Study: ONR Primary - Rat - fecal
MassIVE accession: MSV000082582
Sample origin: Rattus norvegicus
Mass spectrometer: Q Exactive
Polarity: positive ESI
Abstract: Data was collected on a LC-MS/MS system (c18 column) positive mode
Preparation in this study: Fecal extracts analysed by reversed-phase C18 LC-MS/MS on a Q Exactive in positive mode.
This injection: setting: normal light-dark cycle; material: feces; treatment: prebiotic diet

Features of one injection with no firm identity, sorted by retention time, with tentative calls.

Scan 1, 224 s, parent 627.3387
1. (377.1711,100) = C19H25N2O6+
2. (502.2551,31) = C26H36N3O7+ (loss of C7H11NO)
3. (466.2361,16)
4. (359.1604,16) = C19H23N2O5+
5. (484.2442,10) = C26H34N3O6+ (loss of C7H13NO2)
6. (378.1737,10)
7. (180.1014,4) = C10H14NO2+
8. (591.3142,4)
9. (299.1375,4)
10. (126.0914,4) = C7H12NO+
Annotation?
Ion formula probably C33H47N4O8+.

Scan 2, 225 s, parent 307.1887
1. (167.1068,100) = C10H15O2+ (loss of C8H12O2)
2. (107.0856,59) = C8H11+
3. (307.1892,59) = C18H27O4+ precursor
4. (182.1180,38)
5. (289.1796,32) = C18H25O3+ (loss of H2O)
6. (261.1850,24) = C17H25O2+ (loss of CH2O2)
7. (149.0962,15) = C10H13O+ (loss of C8H14O3)
8. (247.1712,14)
9. (121.1013,12) = C9H13+ (loss of C9H14O4)
10. (122.0966,12)
What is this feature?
Ion formula probably C18H27O4+.

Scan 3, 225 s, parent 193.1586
1. (193.1587,100) = C13H21O+ precursor
2. (135.0441,92)
3. (147.1168,36) = C11H15+ (loss of C2H6O)
4. (79.0545,34) = C6H7+ (loss of C7H14O)
5. (58.0656,29)
6. (133.1014,22) = C10H13+ (loss of C3H8O)
7. (111.9687,18)
8. (105.0700,18) = C8H9+ (loss of C5H12O)
9. (119.0856,17) = C9H11+ (loss of C4H10O)
10. (91.0542,12) = C7H7+ (loss of C6H14O)
Which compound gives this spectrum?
Composition C13H21O+; not identified further.

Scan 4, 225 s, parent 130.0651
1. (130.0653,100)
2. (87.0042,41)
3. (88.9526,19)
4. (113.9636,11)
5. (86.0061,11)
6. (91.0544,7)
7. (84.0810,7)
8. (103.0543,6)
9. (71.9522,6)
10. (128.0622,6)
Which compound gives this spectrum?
Ion formula probably C9H8N+. This ion alone may not settle the call.

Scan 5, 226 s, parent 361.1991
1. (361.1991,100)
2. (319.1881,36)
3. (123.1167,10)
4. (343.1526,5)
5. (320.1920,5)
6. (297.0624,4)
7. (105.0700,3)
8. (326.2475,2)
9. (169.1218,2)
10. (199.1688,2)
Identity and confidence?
Losses from the precursor: C2H2O to 319.1881. By mass alone: 123.1167 C9H15+, 105.0700 C8H9+.

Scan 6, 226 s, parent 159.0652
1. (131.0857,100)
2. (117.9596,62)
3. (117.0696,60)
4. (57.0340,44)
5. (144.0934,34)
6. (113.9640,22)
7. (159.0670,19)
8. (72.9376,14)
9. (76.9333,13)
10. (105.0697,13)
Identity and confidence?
Ion formula probably C7H11O4+. A better scan would help confirm this.

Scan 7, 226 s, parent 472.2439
1. (180.1020,100) = C10H14NO2+
2. (347.1606,31) = C18H23N2O5+ (loss of C7H11NO)
3. (303.1703,30) = C17H23N2O3+ (loss of C8H11NO3)
4. (168.0658,7) = C8H10NO3+
5. (181.1061,5)
6. (124.0758,5) = C7H10NO+
7. (348.1657,3)
8. (472.2446,3) = C25H34N3O6+ precursor
9. (304.1728,2)
Annotation?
Ion formula probably C25H34N3O6+. A better scan would help confirm this.

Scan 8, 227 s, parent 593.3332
1. (345.1811,100) = C19H25N2O4+
2. (468.2495,43) = C26H34N3O5+ (loss of C7H11NO)
3. (593.3333,36) = C33H45N4O6+ precursor
4. (166.0863,33) = C9H12NO2+
5. (470.2652,18) = C26H36N3O5+ (loss of C7H9NO)
6. (180.1019,14) = C10H14NO2+
7. (126.0916,10) = C7H12NO+
8. (83.0857,9) = C6H11+
9. (346.1839,9)
10. (124.0758,8) = C7H10NO+
Which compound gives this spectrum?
Tentatively Urobilinogen, CCC1=C(C)C(Cc2[nH]c(Cc3[nH]c(CC4NC(=O)C(C)=C4CC)c(C)c3CCC(=O)O)c(CCC(=O)O)c2C)NC1=O (C33H44N4O6, [M+H]+). Class: Tetrapyrroles and derivatives.
Candidates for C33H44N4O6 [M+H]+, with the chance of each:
- Urobilinogen, CCC1=C(C)C(Cc2[nH]c(Cc3[nH]c(CC4NC(=O)C(C)=C4CC)c(C)c3CCC(=O)O)c(CCC(=O)O)c2C)NC1=O: 0.54
- not listed: 0.46

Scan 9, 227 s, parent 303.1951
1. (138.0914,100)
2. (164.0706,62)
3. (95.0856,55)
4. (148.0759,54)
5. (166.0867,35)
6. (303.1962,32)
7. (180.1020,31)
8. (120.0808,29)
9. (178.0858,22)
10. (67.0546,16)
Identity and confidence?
By mass alone: 138.0914 C8H12NO+, 95.0856 C7H11+, 67.0546 C5H7+.

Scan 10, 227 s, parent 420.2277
1. (295.1438,100) = C18H19N2O2+ (loss of C7H11NO)
2. (420.2277,13) = C25H30N3O3+ precursor
3. (296.1471,11)
4. (126.0914,10) = C7H12NO+
5. (83.0858,7) = C6H11+
6. (55.0548,3)
7. (235.1230,2)
8. (130.0650,2)
What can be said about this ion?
Ion C25H30N3O3+, likely [M+H]+ of C25H29N3O3; structure open.

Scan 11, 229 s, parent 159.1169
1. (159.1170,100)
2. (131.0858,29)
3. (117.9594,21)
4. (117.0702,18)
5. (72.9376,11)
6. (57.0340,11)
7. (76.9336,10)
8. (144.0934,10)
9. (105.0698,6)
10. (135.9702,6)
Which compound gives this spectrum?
Composition C12H15+; not identified further. A better scan would help confirm this.

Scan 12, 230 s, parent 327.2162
1. (195.1017,100) = C11H15O3+ (loss of C7H16O2)
2. (177.0910,94) = C11H13O2+ (loss of C7H18O3)
3. (253.1946,56)
4. (267.1733,49)
5. (126.0913,46)
6. (149.0963,46) = C10H13O+ (loss of C8H18O4)
7. (291.1945,42) = C18H27O3+ (loss of 2 H2O)
8. (273.1847,35) = C18H25O2+ (loss of 3 H2O)
9. (202.0840,34)
10. (95.0856,32) = C7H11+
What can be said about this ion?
Ion formula probably C18H31O5+. A better scan would help confirm this.

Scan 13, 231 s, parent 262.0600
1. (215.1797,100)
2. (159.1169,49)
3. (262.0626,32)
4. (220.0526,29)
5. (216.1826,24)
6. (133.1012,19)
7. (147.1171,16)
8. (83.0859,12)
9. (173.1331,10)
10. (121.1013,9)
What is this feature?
By mass alone: 83.0859 C6H11+.

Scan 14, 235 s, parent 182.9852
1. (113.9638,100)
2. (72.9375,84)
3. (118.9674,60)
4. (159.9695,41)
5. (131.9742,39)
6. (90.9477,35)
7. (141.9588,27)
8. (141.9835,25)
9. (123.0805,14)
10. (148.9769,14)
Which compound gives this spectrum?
Reads as inorganic or metal-containing ion.

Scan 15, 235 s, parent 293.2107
1. (168.1021,100)
2. (293.2105,76) = C18H29O3+ precursor
3. (151.1121,43) = C10H15O+ (loss of C8H14O2)
4. (275.2014,38) = C18H27O2+ (loss of H2O)
5. (95.0855,27) = C7H11+ (loss of C11H18O3)
6. (95.0492,26) = C6H7O+ (loss of C12H22O2)
7. (163.1116,25) = C11H15O+ (loss of C7H14O2)
8. (108.0810,25)
9. (81.0702,20) = C6H9+
10. (119.0855,19) = C9H11+ (loss of C9H18O3)
Annotation?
Composition C18H29O3+; not identified further. A better scan would help confirm this.

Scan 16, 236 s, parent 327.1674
1. (253.1951,100)
2. (327.1696,91) = C17H24N2NaO3+ precursor
3. (202.0839,38) = C10H13NNaO2+ (loss of C7H11NO)
4. (159.1169,35) = C12H15+ (loss of C5H9N2NaO3)
5. (309.2210,24)
6. (173.1325,20) = C13H17+ (loss of C4H7N2NaO3)
7. (145.1013,20) = C11H13+ (loss of C6H11N2NaO3)
8. (161.1326,19) = C12H17+ (loss of C5H7N2NaO3)
9. (281.2267,19)
10. (147.1168,16) = C11H15+ (loss of C6H9N2NaO3)
What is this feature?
Ion formula probably C17H24N2NaO3+. A better scan would help confirm this.

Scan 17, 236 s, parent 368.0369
1. (131.0275,100) = C4H7N2OS+ from *Nc1ncc(CO)s1
2. (157.0068,33) = C5H5N2O2S+ from *C(=O)Nc1ncc(CO)s1
3. (163.1119,5)
4. (368.0348,3) = C14H14N3O5S2+ precursor
5. (113.0169,3)
6. (269.1896,3)
7. (315.1959,2)
8. (200.0484,2)
Annotation?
[M+H]+ of C14H13N3O5S2, probably 5'-hydroxymethyl-5'-desmethylmeloxicam, CN1C(C(=O)Nc2ncc(CO)s2)=C(O)c2ccccc2S1(=O)=O. Class: Benzothiazines.
Candidates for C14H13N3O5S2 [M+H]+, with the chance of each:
- 5'-hydroxymethyl-5'-desmethylmeloxicam, CN1C(C(=O)Nc2ncc(CO)s2)=C(O)c2ccccc2S1(=O)=O: 0.70
- Cc1cnc(N(O)C(=O)C2=C(O)c3ccccc3S(=O)(=O)N2C)s1: 0.04
- not listed: 0.26

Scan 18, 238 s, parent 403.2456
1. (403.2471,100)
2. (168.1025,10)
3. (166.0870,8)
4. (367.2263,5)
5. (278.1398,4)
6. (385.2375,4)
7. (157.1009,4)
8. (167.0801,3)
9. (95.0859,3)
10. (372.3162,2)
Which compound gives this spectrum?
Ion formula probably C22H36NaO5+.

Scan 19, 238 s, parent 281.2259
1. (281.2263,100) = C21H29+ precursor
2. (93.0699,15) = C7H9+ (loss of C14H20)
3. (247.1338,14)
4. (185.1319,14) = C14H17+ (loss of C7H12)
5. (199.1479,13) = C15H19+ (loss of C6H10)
6. (263.1641,12)
7. (157.1018,11) = C12H13+ (loss of C9H16)
8. (109.1015,11) = C8H13+ (loss of C13H16)
9. (235.1487,10)
10. (81.0705,10) = C6H9+
What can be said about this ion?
Ion C21H29+, likely [M+H-2H2O]+ of C21H32O2; structure open. Class: Steroids and steroid derivatives.
Candidates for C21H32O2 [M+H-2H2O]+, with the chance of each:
- pregnenolone, CC(=O)C1CCC2C3CC=C4CC(O)CCC4(C)C3CCC12C: 0.44
- pregn-20-yne-3,17-diol, (3alpha,5beta,17alpha)-, C#CC1(O)CCC2C3CCC4CC(O)CCC4(C)C3CCC21C: 0.06
- not listed: 0.50

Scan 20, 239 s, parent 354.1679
1. (354.1680,100) = C19H25NNaO4+ precursor
2. (145.0650,21) = C10H9O+
3. (305.2009,18)
4. (95.0857,12) = C7H11+
5. (335.2126,12)
6. (185.0972,11) = C13H13O+ (loss of C6H12NNaO3)
7. (317.2013,10)
8. (313.1796,10)
9. (105.0701,9) = C8H9+
10. (271.1972,9)
What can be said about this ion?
Ion formula probably C19H25NNaO4+.
Candidates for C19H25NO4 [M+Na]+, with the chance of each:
- CC(C)=CCCC(C)=CCN1CC23C=CC(O2)C(C(=O)O)C3C1=O: 0.32
- not listed: 0.68

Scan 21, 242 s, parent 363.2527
1. (327.2314,100) = C22H31O2+ (loss of 2 H2O)
2. (345.2071,67)
3. (253.1957,44) = C19H25+ (loss of C3H10O4)
4. (159.1173,33) = C12H15+
5. (229.1230,32)
6. (317.1743,25)
7. (81.0701,23) = C6H9+
8. (95.0855,22) = C7H11+
9. (345.1702,20)
10. (121.1010,15) = C9H13+
What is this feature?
Ion C22H35O4+, likely [M+H]+ of C22H34O4; structure open. Class: Steroids and steroid derivatives.

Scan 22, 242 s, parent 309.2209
1. (309.2214,100) = C22H29O+ precursor
2. (281.2246,22)
3. (251.1809,19)
4. (291.2067,16)
5. (81.0701,13) = C6H9+
6. (95.0857,12) = C7H11+
7. (185.1328,12) = C14H17+ (loss of C8H12O)
8. (93.0699,12) = C7H9+
9. (67.0547,12) = C5H7+
10. (147.1172,11) = C11H15+ (loss of C11H14O)
Annotation?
Composition C22H29O+; not identified further. A better scan would help confirm this.

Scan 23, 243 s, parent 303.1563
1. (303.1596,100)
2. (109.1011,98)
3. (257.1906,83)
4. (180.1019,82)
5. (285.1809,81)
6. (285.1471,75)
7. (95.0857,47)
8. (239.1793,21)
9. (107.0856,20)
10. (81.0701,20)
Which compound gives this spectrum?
Losses from the precursor: H2O to 285.1471. By mass alone: 109.1011 C8H13+, 107.0856 C8H11+, 95.0857 C7H11+, 81.0701 C6H9+.

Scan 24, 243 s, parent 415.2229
1. (168.1022,100) = C9H14NO2+
2. (290.1387,43) = C16H20NO4+ (loss of C7H11NO)
3. (293.1859,25) = C16H25N2O3+ (loss of C7H6O2)
4. (123.0440,21) = C7H7O2+
5. (150.0917,18) = C9H12NO+
6. (108.0810,15) = C7H10N+
7. (230.1181,15) = C14H16NO2+ (loss of C9H15NO3)
8. (166.0865,14) = C9H12NO2+
9. (275.1755,13) = C16H23N2O2+ (loss of C7H8O3)
10. (373.1969,13)
What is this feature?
Ion formula probably C23H31N2O5+.

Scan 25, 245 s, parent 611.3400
1. (180.1017,100) = C10H14NO2+
2. (303.1709,53) = C17H23N2O3+
3. (181.1058,14)
4. (319.1663,12) = C17H23N2O4+
5. (305.1825,11) = C12H25N4O5+
6. (486.2602,9) = C26H36N3O6+ (loss of C7H11NO)
7. (361.1776,7) = C19H25N2O5+
8. (197.0992,7)
9. (176.1275,6) = C8H18NO3+
10. (141.9441,6)
Annotation?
Ion C33H47N4O7+, likely [M+H]+ of C33H46N4O7; structure open. Class: Tetrapyrroles and derivatives.

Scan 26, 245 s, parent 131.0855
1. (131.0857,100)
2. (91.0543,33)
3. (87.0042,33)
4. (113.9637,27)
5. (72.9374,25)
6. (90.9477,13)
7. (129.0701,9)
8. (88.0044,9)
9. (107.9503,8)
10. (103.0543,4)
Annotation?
Ion formula probably C10H11+.

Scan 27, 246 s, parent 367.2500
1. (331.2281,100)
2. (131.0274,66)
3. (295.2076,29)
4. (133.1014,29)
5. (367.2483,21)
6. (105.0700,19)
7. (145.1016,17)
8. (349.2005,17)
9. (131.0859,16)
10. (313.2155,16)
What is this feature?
By mass alone: 145.1016 C11H13+, 133.1014 C10H13+, 131.0859 C10H11+, 105.0700 C8H9+.

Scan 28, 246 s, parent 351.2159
1. (226.0817,100)
2. (351.2177,98) = C20H31O5+ precursor
3. (333.2056,59) = C20H29O4+ (loss of H2O)
4. (305.2114,56) = C19H29O3+ (loss of CH2O2)
5. (287.2006,38) = C19H27O2+ (loss of CH2O2 + H2O)
6. (269.1897,25) = C19H25O+ (loss of CH6O4)
7. (109.1015,20) = C8H13+
8. (315.1951,17) = C20H27O3+ (loss of 2 H2O)
9. (180.0777,16) = C10H12O3+•
10. (157.1015,15) = C12H13+ (loss of C8H18O5)
Annotation?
Ion C20H31O5+, likely [M+H]+ of C20H30O5; structure open.

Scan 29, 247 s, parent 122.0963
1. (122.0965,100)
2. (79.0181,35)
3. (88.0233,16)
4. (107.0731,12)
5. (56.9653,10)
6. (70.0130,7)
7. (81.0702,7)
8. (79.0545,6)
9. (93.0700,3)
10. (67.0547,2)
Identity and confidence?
Ion C8H12N+, likely [M+H]+ of C8H11N; structure open.

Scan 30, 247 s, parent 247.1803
1. (122.0965,100) = C8H12N+ (loss of C7H11NO)
2. (229.1224,36)
3. (247.1819,35) = C15H23N2O+ precursor
4. (187.1118,27) = C13H15O+ (loss of C2H8N2)
5. (201.1275,23) = C14H17O+ (loss of CH6N2)
6. (99.0442,16)
7. (126.0913,14) = C7H12NO+ (loss of C8H11N)
8. (159.1170,13) = C12H15+ (loss of C3H8N2O)
9. (185.0963,12)
10. (83.0858,12) = C6H11+ (loss of C9H12N2O)
Annotation?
Composition C15H23N2O+; not identified further. A better scan would help confirm this.

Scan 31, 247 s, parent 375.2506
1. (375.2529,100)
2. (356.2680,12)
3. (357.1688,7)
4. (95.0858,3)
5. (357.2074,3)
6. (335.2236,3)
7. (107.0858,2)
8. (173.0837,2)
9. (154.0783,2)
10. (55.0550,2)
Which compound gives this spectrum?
Ion formula probably C21H36NaO4+. A better scan would help confirm this.

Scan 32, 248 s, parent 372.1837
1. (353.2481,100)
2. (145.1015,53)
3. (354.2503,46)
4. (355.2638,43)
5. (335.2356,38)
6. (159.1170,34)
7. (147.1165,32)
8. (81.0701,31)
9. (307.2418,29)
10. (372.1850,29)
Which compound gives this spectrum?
By mass alone: 159.1170 C12H15+, 147.1165 C11H15+, 145.1015 C11H13+, 81.0701 C6H9+.

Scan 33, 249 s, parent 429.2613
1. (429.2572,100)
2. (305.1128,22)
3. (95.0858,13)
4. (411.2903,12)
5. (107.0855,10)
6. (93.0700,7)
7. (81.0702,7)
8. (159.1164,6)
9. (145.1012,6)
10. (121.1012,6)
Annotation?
By mass alone: 159.1164 C12H15+, 145.1012 C11H13+, 121.1012 C9H13+, 107.0855 C8H11+, 95.0858 C7H11+, 93.0700 C7H9+, 81.0702 C6H9+.

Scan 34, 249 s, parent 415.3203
1. (415.3228,100) = C27H43O3+ precursor
2. (375.2515,68)
3. (397.3124,54)
4. (109.1012,31) = C8H13+
5. (107.0857,27) = C8H11+
6. (81.0701,24) = C6H9+
7. (379.2998,22) = C27H39O+ (loss of 2 H2O)
8. (95.0856,21) = C7H11+
9. (121.1012,20) = C9H13+
10. (157.1016,19) = C12H13+
Best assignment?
Composition C27H43O3+; not identified further.
Candidates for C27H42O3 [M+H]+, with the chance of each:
- CC1CCC2(OC1)OC1CC3C4CC=C5CC(O)CCC5(C)C4CCC3C1(C)C2C: 0.11
- Pseudodiosgenin, CC1=C(CCC(C)CO)OC2CC3C4CC=C5CC(O)CCC5(C)C4CCC3(C)C12: 0.05
- not listed: 0.84
